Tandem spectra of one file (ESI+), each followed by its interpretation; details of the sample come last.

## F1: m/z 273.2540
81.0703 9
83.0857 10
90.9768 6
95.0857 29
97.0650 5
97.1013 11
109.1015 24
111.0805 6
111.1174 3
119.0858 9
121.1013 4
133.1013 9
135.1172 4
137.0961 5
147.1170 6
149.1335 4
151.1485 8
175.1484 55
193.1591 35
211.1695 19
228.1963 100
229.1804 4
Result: Losses from the precursor: C2H7N to 228.1963. By mass alone: 151.1485 C11H19+, 109.1015 C8H13+, 97.1013 C7H13+, 95.0857 C7H11+, 83.0857 C6H11+, 81.0703 C6H9+. Candidate ion formulas, none certain: C15H33N2O2+ (66% of fragment height). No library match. RT = 482 s

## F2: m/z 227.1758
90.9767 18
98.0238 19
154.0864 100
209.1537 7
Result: Likely formula C12H22N2O2 ([M+H]+, ion C12H23N2O2+). RT = 437 s.
Peaks:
  154.0864: C8H12NO2+
  98.0238: C4H4NO2+
Chance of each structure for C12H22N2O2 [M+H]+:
  N,N'-dibutylbut-2-enediamide, CCCCNC(=O)C=CC(=O)NCCCC: 18%
  N,N'-bis(2-methylpropyl)but-2-enediamide, CC(C)CNC(=O)C=CC(=O)NCC(C)C: 3%
  not listed: 79%

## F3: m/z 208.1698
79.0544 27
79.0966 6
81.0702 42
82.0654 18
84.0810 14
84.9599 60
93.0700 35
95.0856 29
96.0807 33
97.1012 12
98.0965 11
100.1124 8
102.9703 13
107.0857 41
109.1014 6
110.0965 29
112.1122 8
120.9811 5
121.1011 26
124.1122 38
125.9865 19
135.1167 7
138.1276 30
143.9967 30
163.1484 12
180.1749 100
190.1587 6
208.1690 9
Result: Ion formula probably C13H22NO+. RT = 431 s.
Peaks:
  208.1690: precursor
  190.1587: C13H20N+
  180.1749: C12H22N+
  163.1484: C12H19+
  138.1276: C9H16N+
  135.1167: C10H15+
  124.1122: C8H14N+
  121.1011: C9H13+
  112.1122: C7H14N+
  110.0965: C7H12N+
  109.1014: C8H13+
  107.0857: C8H11+
  100.1124: C6H14N+
  98.0965: C6H12N+
  97.1012: C7H13+
  96.0807: C6H10N+
  95.0856: C7H11+
  93.0700: C7H9+
  84.0810: C5H10N+
  82.0654: C5H8N+
  81.0702: C6H9+
  79.0544: C6H7+
Chance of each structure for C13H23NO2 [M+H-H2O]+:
  12-cyanododecanoic acid, N#CCCCCCCCCCCCC(=O)O: 12%
  not listed: 88%

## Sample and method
Organism or sample type: Pseudo-nitzschia cuspidata
MS platform: Q Exactive
Run details: method: Q Exactive; treatment: jasmonic acid
Project: 220420 PcuspJA EnvMetabOrbi
